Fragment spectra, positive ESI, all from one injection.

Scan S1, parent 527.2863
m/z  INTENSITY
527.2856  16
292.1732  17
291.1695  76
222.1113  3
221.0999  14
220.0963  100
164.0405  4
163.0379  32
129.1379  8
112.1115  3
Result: [M+H]+ of C28H38N4O6; best candidate, uncertain: O=C(C=Cc1ccc(O)c(O)c1)NCCCNCCCCNCCCNC(=O)C=Cc1ccc(O)c(O)c1. Likely class: Cinnamic acids and derivatives. Estimated probability 0.64. RT 154 s.
Chance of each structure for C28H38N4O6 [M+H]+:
- O=C(C=Cc1ccc(O)c(O)c1)NCCCNCCCCNCCCNC(=O)C=Cc1ccc(O)c(O)c1 (0.64)
- NCCCNCCCCN(CCCNC(=O)C=Cc1ccc(O)c(O)c1)C(=O)C=Cc1ccc(O)c(O)c1 (0.04)
- NCCCN(CCCCN(CCCN)C(=O)C=Cc1ccc(O)c(O)c1)C(=O)C=Cc1ccc(O)c(O)c1 (0.04)
- other (0.28)
Fragment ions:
- m/z 527.2856 C28H39N4O6+ (precursor)
- m/z 291.1695 C16H23N2O3+
- m/z 220.0963 C12H14NO3+
- m/z 163.0379 C9H7O3+
- m/z 129.1379 C7H17N2+

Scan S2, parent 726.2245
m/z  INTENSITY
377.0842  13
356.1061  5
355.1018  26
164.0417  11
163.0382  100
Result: [2M+NH4]+ of C16H18O9; a weak lead is Chlorogenic Acid, O=C(C=Cc1ccc(O)c(O)c1)OC1CC(O)(C(=O)O)CC(O)C1O or something close to it. Another ion of the same compound would help confirm this. Estimated probability 0.57. RT 127 s.
Fragment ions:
- m/z 377.0842 C18H17O9+
- m/z 355.1018 C16H19O9+
- m/z 163.0382 C9H7O3+

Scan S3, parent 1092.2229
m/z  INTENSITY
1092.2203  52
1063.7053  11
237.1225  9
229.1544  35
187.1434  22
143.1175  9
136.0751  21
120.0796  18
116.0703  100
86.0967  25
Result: By mass alone: 116.0703 C5H10NO2+, 86.0967 C5H12N+. Often a marker: 86.0967 (leucine or isoleucine immonium); isomers are possible. No confident formula. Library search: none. RT 286 s.

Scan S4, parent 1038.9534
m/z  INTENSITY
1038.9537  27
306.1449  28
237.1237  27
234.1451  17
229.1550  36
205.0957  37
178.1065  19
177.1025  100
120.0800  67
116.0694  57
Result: By mass alone: 120.0800 C8H10N+, 116.0694 C5H10NO2+. Often a marker: 120.0800 (phenylalanine immonium); isomers are possible. No confident formula. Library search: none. RT 288 s.

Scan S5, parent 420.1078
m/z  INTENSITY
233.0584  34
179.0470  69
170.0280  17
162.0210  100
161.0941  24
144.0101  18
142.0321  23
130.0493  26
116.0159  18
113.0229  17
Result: C15H22N3O9S+; most likely C15H21N3O9S as [M+H]+. No structure assigned. Likely class: Carboxylic acids and derivatives. Estimated probability 0.90. RT 190 s.
Fragment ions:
- m/z 233.0584 C8H13N2O4S+ loss of C7H9NO5
- m/z 170.0280 C3H8NO7+
- m/z 162.0210 C5H8NO3S+
- m/z 144.0101 C5H6NO2S+
- m/z 142.0321 C6H8NOS+
- m/z 130.0493 C5H8NO3+
- m/z 116.0159 C4H6NOS+
- m/z 113.0229 C5H5O3+

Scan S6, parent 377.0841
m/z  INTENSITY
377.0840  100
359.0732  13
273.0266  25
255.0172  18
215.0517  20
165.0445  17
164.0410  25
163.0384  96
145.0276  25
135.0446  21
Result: [M+Na]+ of C16H18O9; best candidate, uncertain: Chlorogenic Acid, O=C(C=Cc1ccc(O)c(O)c1)OC1CC(O)(C(=O)O)CC(O)C1O. Estimated probability 0.55. RT 124 s.
Chance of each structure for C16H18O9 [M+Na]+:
- Chlorogenic Acid, O=C(C=Cc1ccc(O)c(O)c1)OC1CC(O)(C(=O)O)CC(O)C1O (0.55)
- Cryptochlorogenic acid, O=C(C=Cc1ccc(O)c(O)c1)OC1C(O)CC(O)(C(=O)O)CC1O (0.13)
- 1-Caffeoylquinic acid, O=C(C=Cc1ccc(O)c(O)c1)OC1(C(=O)O)CC(O)C(O)C(O)C1 (0.05)
- other (0.27)
Fragment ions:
- m/z 377.0840 C16H18NaO9+ (precursor)
- m/z 359.0732 C16H16NaO8+ loss of H2O
- m/z 215.0517 C7H12NaO6+ loss of C9H6O3
- m/z 163.0384 C9H7O3+
- m/z 145.0276 C9H5O2+
- m/z 135.0446 C8H7O2+

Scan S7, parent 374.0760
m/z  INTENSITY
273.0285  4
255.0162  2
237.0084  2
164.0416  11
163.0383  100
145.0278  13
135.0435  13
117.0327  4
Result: No confident formula. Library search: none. RT 130 s.

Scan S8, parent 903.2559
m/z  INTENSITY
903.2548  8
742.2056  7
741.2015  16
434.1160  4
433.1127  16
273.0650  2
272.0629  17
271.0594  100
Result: C42H47O22+; most likely C42H47O22 as [M]+. No structure assigned. Likely class: Flavonoids. Estimated probability 0.92. RT 188 s.
Chance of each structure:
- O=C(C=Cc1ccc(O)cc1)OCC1OC(Oc2cc3c(OC4OC(CO)C(O)C(O)C4O)cc(=O)cc-3oc2-c2ccc(O)cc2)C(OC2OC(CO)C(O)C(O)C2O)C(O)C1O as [M+H]+ (0.05)
- O=C(C=Cc1ccc(O)cc1)OCC1OC(OC2C(Oc3cc4c(OC5OC(CO)C(O)C(O)C5O)cc(O)cc4[o+]c3-c3ccc(O)cc3)OC(CO)C(O)C2O)C(O)C(O)C1O as [M]+ (0.05)
- other (0.90)
Fragment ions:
- m/z 903.2548 C42H47O22+ (precursor)
- m/z 741.2015 C36H37O17+ loss of C6H10O5
- m/z 433.1127 C21H21O10+
- m/z 271.0594 C15H11O5+

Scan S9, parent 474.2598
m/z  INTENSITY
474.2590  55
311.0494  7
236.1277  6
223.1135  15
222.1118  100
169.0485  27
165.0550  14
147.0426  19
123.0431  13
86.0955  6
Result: [M+H]+ of C25H35N3O6, probably Di-dihydrocaffeoyl spermidine, O=C(CCc1ccc(O)c(O)c1)NCCCCNCCCNC(=O)CCc1ccc(O)c(O)c1. Likely class: Phenols. Estimated probability 0.74. RT 165 s.
Chance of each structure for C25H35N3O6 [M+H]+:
- Di-dihydrocaffeoyl spermidine, O=C(CCc1ccc(O)c(O)c1)NCCCCNCCCNC(=O)CCc1ccc(O)c(O)c1 (0.74)
- NCCCCN(CCCNC(=O)CCc1ccc(O)c(O)c1)C(=O)CCc1ccc(O)c(O)c1 (0.06)
- NCCCNCCCCN(C(=O)CCc1ccc(O)c(O)c1)C(=O)CCc1ccc(O)c(O)c1 (0.03)
- NCCCN(CCCCNC(=O)CCc1ccc(O)c(O)c1)C(=O)CCc1ccc(O)c(O)c1 (0.03)
- other (0.14)
Fragment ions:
- m/z 474.2590 C25H36N3O6+ (precursor)
- m/z 236.1277 C13H18NO3+ from *CCCCNC(=O)CCc1ccc(O)c(O)c1
- m/z 222.1118 C12H16NO3+ from *CCCNC(=O)CCc1ccc(O)c(O)c1
- m/z 169.0485 C8H9O4+
- m/z 165.0550 C9H9O3+ from *C(=O)CCc1ccc(O)c(O)c1
- m/z 147.0426 C9H7O2+
- m/z 123.0431 C7H7O2+ from *Cc1ccc(O)c(O)c1
- m/z 86.0955 C5H12N+

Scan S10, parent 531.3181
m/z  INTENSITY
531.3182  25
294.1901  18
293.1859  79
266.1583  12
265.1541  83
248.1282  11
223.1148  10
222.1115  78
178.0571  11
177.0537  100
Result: [M+H]+ of C28H42N4O6, probably Kukoamine A, O=C(CCc1ccc(O)c(O)c1)NCCCNCCCCNCCCNC(=O)CCc1ccc(O)c(O)c1. Likely class: Phenols. Estimated probability 0.71. RT 120 s.
Chance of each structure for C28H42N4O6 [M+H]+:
- Kukoamine A, O=C(CCc1ccc(O)c(O)c1)NCCCNCCCCNCCCNC(=O)CCc1ccc(O)c(O)c1 (0.71)
- Kukoamine B, NCCCN(CCCCNCCCNC(=O)CCc1ccc(O)c(O)c1)C(=O)CCc1ccc(O)c(O)c1 (0.17)
- other (0.12)
Fragment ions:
- m/z 531.3182 C28H43N4O6+ (precursor)
- m/z 293.1859 C16H25N2O3+ from *CCCCNCCCNC(=O)CCc1ccc(O)c(O)c1
- m/z 265.1541 C14H21N2O3+ from *CCNCCCNC(=O)CCc1ccc(O)c(O)c1
- m/z 248.1282 C14H18NO3+
- m/z 222.1115 C12H16NO3+ from *CCCNC(=O)CCc1ccc(O)c(O)c1
- m/z 177.0537 C10H9O3+

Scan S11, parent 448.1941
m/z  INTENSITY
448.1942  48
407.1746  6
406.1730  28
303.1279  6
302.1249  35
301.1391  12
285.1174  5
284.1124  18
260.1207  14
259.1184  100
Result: [M+H]+ of C19H25N7O6; best candidate, uncertain: NC1=NC2NCC(CNc3ccc(C(=O)NC(CCC(=O)O)C(=O)O)cc3)NC2C(=O)N1. Likely class: Carboxylic acids and derivatives. Estimated probability 0.58. RT 114 s.
Chance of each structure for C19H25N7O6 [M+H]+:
- NC1=NC2NCC(CNc3ccc(C(=O)NC(CCC(=O)O)C(=O)O)cc3)NC2C(=O)N1 (0.58)
- other (0.42)
Fragment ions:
- m/z 448.1942 C19H26N7O6+ (precursor)
- m/z 406.1730 C18H24N5O6+ loss of CH2N2

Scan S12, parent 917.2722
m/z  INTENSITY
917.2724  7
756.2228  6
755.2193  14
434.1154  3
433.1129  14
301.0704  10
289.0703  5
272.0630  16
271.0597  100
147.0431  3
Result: C43H49O22+; most likely C43H49O22 as [M]+. No structure assigned. Likely class: Flavonoids. Estimated probability 0.86. RT 201 s.
Chance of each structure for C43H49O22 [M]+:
- Pelargonidin 3-(4'''-feruloylrutinoside)-5-glucoside, COc1cc(C=CC(=O)OC2C(C)OC(OCC3OC(Oc4cc5c(OC6OC(CO)C(O)C(O)C6O)cc(O)cc5[o+]c4-c4ccc(O)cc4)C(O)C(O)C3O)C(O)C2O)ccc1O (0.27)
- other (0.73)
Fragment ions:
- m/z 917.2724 C43H49O22+ (precursor)
- m/z 433.1129 C21H21O10+
- m/z 301.0704 C16H13O6+
- m/z 289.0703 C15H13O6+
- m/z 271.0597 C15H11O5+

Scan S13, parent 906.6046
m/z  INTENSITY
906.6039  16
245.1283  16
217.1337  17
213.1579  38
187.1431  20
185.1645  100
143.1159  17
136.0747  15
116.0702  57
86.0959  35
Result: By mass alone: 116.0702 C5H10NO2+, 86.0959 C5H12N+. Often a marker: 86.0959 (leucine or isoleucine immonium); isomers are possible. No confident formula. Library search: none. RT 285 s.

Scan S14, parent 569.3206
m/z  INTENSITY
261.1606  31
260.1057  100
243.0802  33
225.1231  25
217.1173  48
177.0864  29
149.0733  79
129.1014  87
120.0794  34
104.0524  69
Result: No confident formula. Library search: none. RT 217 s.

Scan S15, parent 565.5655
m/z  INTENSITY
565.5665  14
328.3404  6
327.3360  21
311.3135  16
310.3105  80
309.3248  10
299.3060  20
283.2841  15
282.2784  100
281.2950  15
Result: [M+H]+ of C36H72N2O2; probably N-[2-(hexadecanoylamino)ethyl]octadecanamide, CCCCCCCCCCCCCCCCCC(=O)NCCNC(=O)CCCCCCCCCCCCCCC or a near isomer. Likely class: Fatty Acyls. Estimated probability 0.73. RT 586 s.
Chance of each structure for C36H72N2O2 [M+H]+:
- N-[2-(hexadecanoylamino)ethyl]octadecanamide, CCCCCCCCCCCCCCCCCC(=O)NCCNC(=O)CCCCCCCCCCCCCCC (0.73)
- other (0.27)
Fragment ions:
- m/z 565.5665 C36H73N2O2+ (precursor)
- m/z 327.3360 C20H43N2O+
- m/z 310.3105 C20H40NO+
- m/z 309.3248 C20H41N2+
- m/z 299.3060 C18H39N2O+
- m/z 282.2784 C18H36NO+
- m/z 281.2950 C18H37N2+

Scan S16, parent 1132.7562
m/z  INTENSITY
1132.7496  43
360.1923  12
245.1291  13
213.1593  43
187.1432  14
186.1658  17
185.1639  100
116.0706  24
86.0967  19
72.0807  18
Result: By mass alone: 116.0706 C5H10NO2+, 86.0967 C5H12N+, 72.0807 C4H10N+. Often a marker: 86.0967 (leucine or isoleucine immonium); isomers are possible. No confident formula. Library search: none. RT 287 s.

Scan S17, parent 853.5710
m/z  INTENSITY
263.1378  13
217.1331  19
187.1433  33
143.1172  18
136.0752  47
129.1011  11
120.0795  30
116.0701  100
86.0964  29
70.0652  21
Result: By mass alone: 116.0701 C5H10NO2+, 86.0964 C5H12N+, 70.0652 C4H8N+. Often a marker: 86.0964 (leucine or isoleucine immonium), 70.0652 (proline immonium); isomers are possible. No confident formula. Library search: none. RT 271 s.

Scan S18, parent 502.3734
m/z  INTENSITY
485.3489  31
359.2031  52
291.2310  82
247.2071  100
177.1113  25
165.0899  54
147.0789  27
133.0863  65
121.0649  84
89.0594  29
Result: The ion is C27H52NO7+. Likely class: Benzene and substituted derivatives. Estimated probability 1.00. RT 428 s.
Fragment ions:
- m/z 359.2031 C18H31O7+ loss of C9H21N
- m/z 165.0899 C10H13O2+
- m/z 147.0789 C10H11O+
- m/z 121.0649 C8H9O+

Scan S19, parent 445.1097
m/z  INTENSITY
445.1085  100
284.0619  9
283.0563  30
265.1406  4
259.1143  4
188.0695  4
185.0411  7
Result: Ion formula probably C20H22NaO10+. Estimated probability 0.65. RT 112 s.
Fragment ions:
- m/z 445.1085 C20H22NaO10+ (precursor)
- m/z 283.0563 C14H12NaO5+ loss of C6H10O5
- m/z 185.0411 C6H10NaO5+

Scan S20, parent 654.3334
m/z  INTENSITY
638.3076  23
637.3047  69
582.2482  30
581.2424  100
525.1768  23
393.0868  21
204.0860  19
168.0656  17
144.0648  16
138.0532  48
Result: Precursor loses NH3 to 637.3047. By mass alone: 144.0648 C6H10NO3+. Ranked ion formulas (unconfirmed): C30H56NO10S2+ 0.11. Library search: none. RT 497 s.

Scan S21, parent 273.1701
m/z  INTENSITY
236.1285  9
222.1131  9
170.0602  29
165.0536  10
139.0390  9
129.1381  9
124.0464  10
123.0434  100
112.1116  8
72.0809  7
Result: By mass alone: 129.1381 C7H17N2+, 112.1116 C7H14N+, 72.0809 C4H10N+. Ranked ion formulas (unconfirmed): C15H21N4O+ 0.45. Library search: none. RT 137 s.

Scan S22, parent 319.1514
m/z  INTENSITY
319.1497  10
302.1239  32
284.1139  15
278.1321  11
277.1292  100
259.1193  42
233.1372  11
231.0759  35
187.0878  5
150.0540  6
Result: Ion formula probably C14H19N6O3+. A better scan would help confirm this. Estimated probability 0.74. RT 120 s.
Fragment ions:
- m/z 319.1497 C14H19N6O3+ (precursor)
- m/z 302.1239 C14H16N5O3+ loss of NH3
- m/z 284.1139 C14H14N5O2+ loss of H2O + NH3
- m/z 277.1292 C13H17N4O3+ loss of CH2N2
- m/z 259.1193 C13H15N4O2+ loss of CH4N2O
- m/z 233.1372 C12H17N4O+ loss of C2H2N2O2
- m/z 231.0759 C12H11N2O3+ loss of C2H8N4
- m/z 150.0540 C8H8NO2+ loss of C6H11N5O

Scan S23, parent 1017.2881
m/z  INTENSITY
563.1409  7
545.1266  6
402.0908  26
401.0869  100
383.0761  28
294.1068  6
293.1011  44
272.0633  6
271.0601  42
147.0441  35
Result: Ion formula probably C47H53O25+. Estimated probability 0.66. RT 206 s.
Fragment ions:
- m/z 401.0869 C20H17O9+
- m/z 383.0761 C20H15O8+
- m/z 293.1011 C15H17O6+
- m/z 271.0601 C15H11O5+
- m/z 147.0441 C9H7O2+

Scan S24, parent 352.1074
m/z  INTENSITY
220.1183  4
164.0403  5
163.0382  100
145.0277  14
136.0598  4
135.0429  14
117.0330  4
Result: No confident formula. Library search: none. RT 143 s.

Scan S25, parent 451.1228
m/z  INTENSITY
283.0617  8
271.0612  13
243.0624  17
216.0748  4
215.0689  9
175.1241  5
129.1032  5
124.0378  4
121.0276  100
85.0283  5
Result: Ion formula probably C21H23O11+. Estimated probability 0.85. RT 164 s.
Fragment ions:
- m/z 243.0624 C14H11O4+
- m/z 215.0689 C13H11O3+
- m/z 121.0276 C7H5O2+
- m/z 85.0283 C4H5O2+

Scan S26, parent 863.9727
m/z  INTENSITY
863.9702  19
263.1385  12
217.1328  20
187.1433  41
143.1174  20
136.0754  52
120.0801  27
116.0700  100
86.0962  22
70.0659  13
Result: By mass alone: 120.0801 C8H10N+, 116.0700 C5H10NO2+, 86.0962 C5H12N+, 70.0659 C4H8N+. Often a marker: 120.0801 (phenylalanine immonium), 86.0962 (leucine or isoleucine immonium); isomers are possible. No confident formula. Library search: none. RT 265 s.

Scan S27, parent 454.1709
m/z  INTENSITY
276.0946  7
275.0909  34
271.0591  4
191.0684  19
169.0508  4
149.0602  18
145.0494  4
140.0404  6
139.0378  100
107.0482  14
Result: [M+NH4]+ of C21H24O10; probably OCC1OC(Oc2cc(O)c3c(c2)OC(c2ccc(O)cc2)C(O)C3)C(O)C(O)C1O or a near isomer. Likely class: Flavonoids. Estimated probability 0.89. RT 152 s.
Chance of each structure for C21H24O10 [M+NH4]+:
- OCC1OC(Oc2cc(O)c3c(c2)OC(c2ccc(O)cc2)C(O)C3)C(O)C(O)C1O (0.24)
- O=C(Cc1ccc(O)cc1)Cc1c(O)cc(O)cc1OC1OC(CO)C(O)C(O)C1O (0.04)
- other (0.72)
Fragment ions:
- m/z 275.0909 C15H15O5+ loss of C6H13NO5
- m/z 191.0684 C11H11O3+
- m/z 149.0602 C9H9O2+
- m/z 145.0494 C6H9O4+
- m/z 139.0378 C7H7O3+
- m/z 107.0482 C7H7O+

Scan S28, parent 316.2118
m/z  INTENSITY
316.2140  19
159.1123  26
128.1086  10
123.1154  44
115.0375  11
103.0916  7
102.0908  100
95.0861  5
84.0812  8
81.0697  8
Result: C16H30NO5+; most likely C16H29NO5 as [M+H]+. No structure assigned. Likely class: Fatty Acyls. Estimated probability 0.89. RT 141 s.
Chance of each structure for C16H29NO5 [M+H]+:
- COC(=O)CCC(=O)OCCN1C(C)(C)CC(O)CC1(C)C (0.11)
- CC1(C)CC(OC(=O)CCCC(=O)O)CC(C)(C)N1CCO (in silico) (0.03)
- COC(=O)CCC(=O)OC1CC(C)(C)N(CCO)C(C)(C)C1 (in silico) (0.03)
- other (0.83)
Fragment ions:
- m/z 316.2140 C16H30NO5+ (precursor)
- m/z 123.1154 C9H15+ loss of C7H15NO5
- m/z 115.0375 C5H7O3+
- m/z 102.0908 C5H12NO+
- m/z 95.0861 C7H11+
- m/z 84.0812 C5H10N+
- m/z 81.0697 C6H9+

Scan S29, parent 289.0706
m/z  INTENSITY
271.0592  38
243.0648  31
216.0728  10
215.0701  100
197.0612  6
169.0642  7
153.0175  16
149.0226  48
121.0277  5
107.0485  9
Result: [M+H]+ of C15H12O6; probably Dihydrokaempferol, O=C1c2c(O)cc(O)cc2OC(c2ccc(O)cc2)C1O or a near isomer. Estimated probability 0.70. RT 160 s.
Fragment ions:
- m/z 271.0592 C15H11O5+ loss of H2O
- m/z 243.0648 C14H11O4+ loss of CH2O2
- m/z 215.0701 C13H11O3+ loss of C2H2O3
- m/z 169.0642 C12H9O+ loss of C3H4O5
- m/z 153.0175 C7H5O4+ loss of C8H8O2
- m/z 149.0226 C8H5O3+ loss of C7H8O3
- m/z 121.0277 C7H5O2+ loss of C8H8O4
- m/z 107.0485 C7H7O+ loss of C8H6O5

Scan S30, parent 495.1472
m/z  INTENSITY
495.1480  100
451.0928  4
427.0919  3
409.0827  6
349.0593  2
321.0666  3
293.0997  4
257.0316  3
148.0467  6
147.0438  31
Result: C21H28NaO12+; most likely C21H28O12 as [M+Na]+. No structure assigned. Another ion of the same compound would help confirm this. Estimated probability 0.87. RT 175 s.
Fragment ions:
- m/z 495.1480 C21H28NaO12+ (precursor)
- m/z 147.0438 C9H7O2+

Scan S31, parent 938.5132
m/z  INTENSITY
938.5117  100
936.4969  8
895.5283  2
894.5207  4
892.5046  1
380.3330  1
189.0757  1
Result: Precursor loses CO2 to 894.5207, CH2O2 to 892.5046. No confident formula. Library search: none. RT 252 s.

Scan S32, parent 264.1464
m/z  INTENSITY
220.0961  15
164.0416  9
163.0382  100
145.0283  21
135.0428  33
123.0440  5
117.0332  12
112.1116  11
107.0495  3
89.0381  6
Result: By mass alone: 112.1116 C7H14N+, 89.0381 C7H5+. No confident formula. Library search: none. RT 156 s.

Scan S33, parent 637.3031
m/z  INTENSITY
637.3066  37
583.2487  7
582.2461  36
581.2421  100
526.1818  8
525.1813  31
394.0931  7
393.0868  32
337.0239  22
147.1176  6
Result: Ion formula probably C33H51O8P2+. Estimated probability 0.58. RT 495 s.
Chance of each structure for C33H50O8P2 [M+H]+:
- CC(C)(C)c1ccc(OP2(=O)OCC3(CO2)COP(=O)(Oc2ccc(C(C)(C)C)cc2C(C)(C)C)OC3)c(C(C)(C)C)c1 (0.47)
- other (0.53)
Fragment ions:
- m/z 637.3066 C33H51O8P2+ (precursor)
- m/z 581.2421 C29H43O8P2+ loss of C4H8
- m/z 525.1813 C25H35O8P2+ loss of C8H16
- m/z 393.0868 C15H23O8P2+

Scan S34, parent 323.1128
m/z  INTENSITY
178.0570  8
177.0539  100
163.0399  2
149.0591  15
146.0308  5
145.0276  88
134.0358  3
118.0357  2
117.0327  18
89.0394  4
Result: [M+H-H2O]+ of C16H20O8; a weak lead is COc1cc(C=CC(=O)OC2C(C)OC(O)C(O)C2O)ccc1O or something close to it. Likely class: Cinnamic acids and derivatives. Estimated probability 0.52. RT 183 s.
Chance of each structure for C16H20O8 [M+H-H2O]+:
- COc1cc(C=CC(=O)OC2C(C)OC(O)C(O)C2O)ccc1O (0.40)
- COc1cc(C=CC(=O)OC2C(O)C(C)OC(O)C2O)ccc1O (0.06)
- COc1cc(C=CC(=O)OC2C(O)OC(C)C(O)C2O)ccc1O (0.06)
- other (0.48)
Fragment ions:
- m/z 177.0539 C10H9O3+ loss of C6H10O4
- m/z 149.0591 C9H9O2+ loss of C7H10O5
- m/z 145.0276 C9H5O2+ loss of C7H14O5
- m/z 117.0327 C8H5O+
- m/z 89.0394 C7H5+

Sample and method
Sample origin: Solanum tuberosum
MS platform: maXis
Preparation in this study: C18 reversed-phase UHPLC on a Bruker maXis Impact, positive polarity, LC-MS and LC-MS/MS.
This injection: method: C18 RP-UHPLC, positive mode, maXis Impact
Data set: Food potato 2018
Keywords: Food, potato
